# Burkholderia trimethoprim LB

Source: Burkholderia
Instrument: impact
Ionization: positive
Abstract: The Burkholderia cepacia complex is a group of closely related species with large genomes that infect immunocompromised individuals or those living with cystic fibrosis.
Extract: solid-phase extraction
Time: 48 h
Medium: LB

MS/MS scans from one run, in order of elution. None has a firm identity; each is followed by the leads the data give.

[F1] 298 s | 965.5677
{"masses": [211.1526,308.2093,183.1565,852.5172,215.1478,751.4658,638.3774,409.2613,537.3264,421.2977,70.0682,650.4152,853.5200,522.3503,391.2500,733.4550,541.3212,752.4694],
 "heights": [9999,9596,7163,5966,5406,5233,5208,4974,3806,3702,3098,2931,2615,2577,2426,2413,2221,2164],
 "assignment": ["","","","C40H70N9O11+ (loss of C5H7NO2)","","","","","","","","","","","C24H31N4O+","","",""]}
Identity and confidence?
C45H77N10O13+; most likely C45H76N10O13 as [M+H]+. No structure assigned. This scan alone may not settle the call. Estimated probability 0.79.
Ranked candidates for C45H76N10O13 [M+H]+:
CCC(C)C(N)C(=O)N1CCCC1C(=O)N1CCCC1C(=O)NC(CC(C)C)C(=O)NC(C(=O)NC(CCC(N)=O)C(=O)NC(C(=O)N1CCCC1C(=O)NC(C(=O)O)C(C)C)C(C)O)C(C)O 0.37
none of these 0.63

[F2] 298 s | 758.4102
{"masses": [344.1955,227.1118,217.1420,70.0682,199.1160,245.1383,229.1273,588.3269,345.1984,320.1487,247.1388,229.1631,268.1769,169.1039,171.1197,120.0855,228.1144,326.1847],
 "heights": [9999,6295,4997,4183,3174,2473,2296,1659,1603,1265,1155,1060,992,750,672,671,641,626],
 "assignment": ["","C8H19O7+","","","","C12H21O5+","C7H15N7O2+•","","","C17H22NO5+","","","C12H22N5O2+","","","","",""]}
Identity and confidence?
C37H56N7O10+; most likely C37H55N7O10 as [M+H]+. No structure assigned. This scan alone may not settle the call. Estimated probability 0.78.
Ranked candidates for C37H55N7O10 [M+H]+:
CC(NC(=O)C(N)C(C)C)C(=O)N1CCCC1C(=O)NC(Cc1ccccc1)C(=O)N1CCCC1C(=O)NC(CCC(=O)O)C(=O)NC(C(=O)O)C(C)C (in silico) 0.16
none of these 0.84

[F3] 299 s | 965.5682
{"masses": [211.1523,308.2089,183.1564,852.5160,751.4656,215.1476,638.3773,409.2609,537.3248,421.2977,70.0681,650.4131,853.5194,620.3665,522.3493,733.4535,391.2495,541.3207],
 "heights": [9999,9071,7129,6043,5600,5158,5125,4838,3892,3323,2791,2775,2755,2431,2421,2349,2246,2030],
 "assignment": ["","C15H26N5O2+","","C40H70N9O11+ (loss of C5H7NO2)","","","","C24H33N4O2+","","","","","","","","","",""]}
Identity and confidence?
C45H77N10O13+; most likely C45H76N10O13 as [M+H]+. No structure assigned. This scan alone may not settle the call. Estimated probability 0.80.
Ranked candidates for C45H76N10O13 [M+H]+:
CCC(C)C(N)C(=O)N1CCCC1C(=O)N1CCCC1C(=O)NC(CC(C)C)C(=O)NC(C(=O)NC(CCC(N)=O)C(=O)NC(C(=O)N1CCCC1C(=O)NC(C(=O)O)C(C)C)C(C)O)C(C)O 0.37
none of these 0.63

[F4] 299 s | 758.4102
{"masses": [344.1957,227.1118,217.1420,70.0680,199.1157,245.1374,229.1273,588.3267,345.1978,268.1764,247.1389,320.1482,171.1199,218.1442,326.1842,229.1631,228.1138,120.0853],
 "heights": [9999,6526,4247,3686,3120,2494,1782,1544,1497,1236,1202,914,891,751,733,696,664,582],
 "assignment": ["","C8H19O7+","","","","","","","","","","","","","","","",""]}
Which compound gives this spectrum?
C37H56N7O10+; most likely C37H55N7O10 as [M+H]+. No structure assigned. This scan alone may not settle the call. Estimated probability 0.73.

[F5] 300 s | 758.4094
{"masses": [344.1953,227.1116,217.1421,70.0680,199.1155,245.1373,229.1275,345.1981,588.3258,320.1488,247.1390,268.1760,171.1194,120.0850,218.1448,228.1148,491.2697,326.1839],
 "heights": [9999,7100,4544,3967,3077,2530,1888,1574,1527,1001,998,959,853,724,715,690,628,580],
 "assignment": ["","","","","","","C7H15N7O2+•","","","C17H22NO5+","","","","","","","",""]}
What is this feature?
C37H56N7O10+; most likely C37H55N7O10 as [M+H]+. No structure assigned. This scan alone may not settle the call. Estimated probability 0.74.

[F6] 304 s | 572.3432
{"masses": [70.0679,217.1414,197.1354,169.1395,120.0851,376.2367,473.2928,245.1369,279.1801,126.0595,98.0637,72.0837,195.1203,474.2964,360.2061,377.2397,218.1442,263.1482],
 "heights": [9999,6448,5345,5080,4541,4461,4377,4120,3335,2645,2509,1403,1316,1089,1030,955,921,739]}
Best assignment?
The ion is C30H46N5O6+. This scan alone may not settle the call.

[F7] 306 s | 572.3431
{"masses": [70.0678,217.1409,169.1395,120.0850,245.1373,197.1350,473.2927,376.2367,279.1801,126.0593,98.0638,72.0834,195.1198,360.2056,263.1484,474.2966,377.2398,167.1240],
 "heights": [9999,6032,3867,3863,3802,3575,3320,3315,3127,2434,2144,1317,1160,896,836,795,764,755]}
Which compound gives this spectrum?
The ion is C30H46N5O6+. This scan alone may not settle the call.

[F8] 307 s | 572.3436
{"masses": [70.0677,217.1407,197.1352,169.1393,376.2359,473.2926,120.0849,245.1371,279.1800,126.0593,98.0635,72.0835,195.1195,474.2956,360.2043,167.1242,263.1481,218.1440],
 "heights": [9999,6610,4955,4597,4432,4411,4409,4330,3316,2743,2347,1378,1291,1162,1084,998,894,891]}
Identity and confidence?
The ion is C30H46N5O6+. This scan alone may not settle the call.

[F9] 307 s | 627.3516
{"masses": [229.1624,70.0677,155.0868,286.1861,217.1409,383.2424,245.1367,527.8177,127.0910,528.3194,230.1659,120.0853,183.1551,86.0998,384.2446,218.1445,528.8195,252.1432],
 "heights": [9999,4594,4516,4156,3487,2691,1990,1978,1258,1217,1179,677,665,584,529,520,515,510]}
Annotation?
Ion formula probably C32H47N6O7+. This scan alone may not settle the call.

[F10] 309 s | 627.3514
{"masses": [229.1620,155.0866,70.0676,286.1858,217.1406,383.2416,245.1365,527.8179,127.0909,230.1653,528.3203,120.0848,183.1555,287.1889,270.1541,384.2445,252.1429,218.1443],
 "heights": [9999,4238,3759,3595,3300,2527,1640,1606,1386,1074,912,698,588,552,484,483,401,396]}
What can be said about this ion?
Ion formula probably C32H47N6O7+. This scan alone may not settle the call.

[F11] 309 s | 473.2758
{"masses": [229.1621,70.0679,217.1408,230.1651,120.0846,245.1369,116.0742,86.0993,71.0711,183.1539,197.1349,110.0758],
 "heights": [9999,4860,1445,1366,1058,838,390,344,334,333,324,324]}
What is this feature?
The ion is C25H37N4O5+. This scan alone may not settle the call. Some main peaks are unassigned, so the spectrum may be mixed.

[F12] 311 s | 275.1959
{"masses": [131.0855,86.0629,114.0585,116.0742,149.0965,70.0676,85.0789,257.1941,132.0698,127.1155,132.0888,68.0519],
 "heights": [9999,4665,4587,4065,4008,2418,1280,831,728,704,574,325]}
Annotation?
Formula: undetermined. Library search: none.

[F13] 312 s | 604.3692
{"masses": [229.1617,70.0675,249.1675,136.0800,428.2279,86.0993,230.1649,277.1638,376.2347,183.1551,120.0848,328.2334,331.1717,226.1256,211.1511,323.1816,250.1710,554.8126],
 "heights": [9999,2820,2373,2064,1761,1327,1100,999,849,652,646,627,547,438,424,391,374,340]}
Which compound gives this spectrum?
The ion is C31H50N5O7+. This scan alone may not settle the call. Some main peaks are unassigned, so the spectrum may be mixed.

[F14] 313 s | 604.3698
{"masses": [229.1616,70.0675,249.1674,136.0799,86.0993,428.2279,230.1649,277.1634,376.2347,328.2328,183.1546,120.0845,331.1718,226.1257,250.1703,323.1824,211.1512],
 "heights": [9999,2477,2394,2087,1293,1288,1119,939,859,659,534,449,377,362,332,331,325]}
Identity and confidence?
The ion is C31H50N5O7+. This scan alone may not settle the call. Some main peaks are unassigned, so the spectrum may be mixed.

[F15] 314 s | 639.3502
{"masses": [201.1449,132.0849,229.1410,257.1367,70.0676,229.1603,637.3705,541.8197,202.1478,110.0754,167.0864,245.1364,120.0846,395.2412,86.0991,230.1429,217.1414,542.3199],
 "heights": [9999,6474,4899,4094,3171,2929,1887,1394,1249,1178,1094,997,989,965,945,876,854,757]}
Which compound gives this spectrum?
The ion is C33H47N6O7+. This scan alone may not settle the call.

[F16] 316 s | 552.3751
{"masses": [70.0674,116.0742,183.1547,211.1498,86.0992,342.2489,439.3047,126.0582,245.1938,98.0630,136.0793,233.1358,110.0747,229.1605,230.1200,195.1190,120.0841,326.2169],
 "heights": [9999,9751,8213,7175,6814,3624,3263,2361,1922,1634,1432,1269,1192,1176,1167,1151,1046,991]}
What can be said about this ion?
The ion is C28H50N5O6+. This scan alone may not settle the call. Some main peaks are unassigned, so the spectrum may be mixed.

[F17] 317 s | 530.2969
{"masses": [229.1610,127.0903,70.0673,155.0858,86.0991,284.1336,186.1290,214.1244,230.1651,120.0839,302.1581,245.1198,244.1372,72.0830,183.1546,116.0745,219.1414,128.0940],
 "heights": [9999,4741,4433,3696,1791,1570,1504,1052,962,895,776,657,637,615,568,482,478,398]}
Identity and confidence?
The ion is C27H40N5O6+. This scan alone may not settle the call. Some main peaks are unassigned, so the spectrum may be mixed.

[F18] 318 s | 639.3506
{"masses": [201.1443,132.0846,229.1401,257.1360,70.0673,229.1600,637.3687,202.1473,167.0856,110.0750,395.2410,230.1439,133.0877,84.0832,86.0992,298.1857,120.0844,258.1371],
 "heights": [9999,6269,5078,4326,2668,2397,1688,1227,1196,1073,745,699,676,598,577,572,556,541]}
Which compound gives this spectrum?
The ion is C33H47N6O7+. This scan alone may not settle the call.

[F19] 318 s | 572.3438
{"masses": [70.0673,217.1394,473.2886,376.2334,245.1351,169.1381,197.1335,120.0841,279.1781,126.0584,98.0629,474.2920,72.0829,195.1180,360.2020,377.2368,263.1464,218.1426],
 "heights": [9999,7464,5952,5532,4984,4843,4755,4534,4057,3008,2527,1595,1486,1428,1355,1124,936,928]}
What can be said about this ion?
The ion is C30H46N5O6+. This scan alone may not settle the call.

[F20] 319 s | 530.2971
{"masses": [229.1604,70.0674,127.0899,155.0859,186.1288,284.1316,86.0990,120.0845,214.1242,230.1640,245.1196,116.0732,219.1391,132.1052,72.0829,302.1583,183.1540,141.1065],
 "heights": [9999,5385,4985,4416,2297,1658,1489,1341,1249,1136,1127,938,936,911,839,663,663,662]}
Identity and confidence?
The ion is C27H40N5O6+. This scan alone may not settle the call.

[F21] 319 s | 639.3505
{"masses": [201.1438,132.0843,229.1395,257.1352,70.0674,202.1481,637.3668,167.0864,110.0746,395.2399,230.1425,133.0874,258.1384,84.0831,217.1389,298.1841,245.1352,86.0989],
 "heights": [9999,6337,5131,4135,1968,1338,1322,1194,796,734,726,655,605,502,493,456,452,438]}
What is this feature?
The ion is C33H47N6O7+. This scan alone may not settle the call.

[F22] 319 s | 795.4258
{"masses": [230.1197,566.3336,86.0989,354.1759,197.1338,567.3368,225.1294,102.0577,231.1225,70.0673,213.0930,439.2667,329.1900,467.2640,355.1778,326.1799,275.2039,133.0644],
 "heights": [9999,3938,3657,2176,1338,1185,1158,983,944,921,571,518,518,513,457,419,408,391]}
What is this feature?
Ion formula probably C36H59N8O12+. This scan alone may not settle the call.

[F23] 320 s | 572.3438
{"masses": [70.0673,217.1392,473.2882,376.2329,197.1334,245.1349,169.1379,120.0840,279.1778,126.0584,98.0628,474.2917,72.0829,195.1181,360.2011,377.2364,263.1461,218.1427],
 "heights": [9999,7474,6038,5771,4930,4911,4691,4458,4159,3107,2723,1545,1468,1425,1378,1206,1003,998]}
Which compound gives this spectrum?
The ion is C30H46N5O6+. This scan alone may not settle the call.

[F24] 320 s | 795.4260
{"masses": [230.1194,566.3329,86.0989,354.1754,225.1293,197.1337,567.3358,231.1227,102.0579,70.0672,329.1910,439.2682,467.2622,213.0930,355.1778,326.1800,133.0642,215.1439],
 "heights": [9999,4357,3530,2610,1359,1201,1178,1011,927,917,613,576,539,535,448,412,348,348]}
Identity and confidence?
Ion formula probably C36H59N8O12+. This scan alone may not settle the call.

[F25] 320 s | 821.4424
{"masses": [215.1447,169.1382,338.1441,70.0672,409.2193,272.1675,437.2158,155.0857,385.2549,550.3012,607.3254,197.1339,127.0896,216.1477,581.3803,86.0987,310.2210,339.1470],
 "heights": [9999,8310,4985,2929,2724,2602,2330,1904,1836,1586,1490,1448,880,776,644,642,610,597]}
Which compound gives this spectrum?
Ion formula probably C38H61N8O12+. This scan alone may not settle the call.
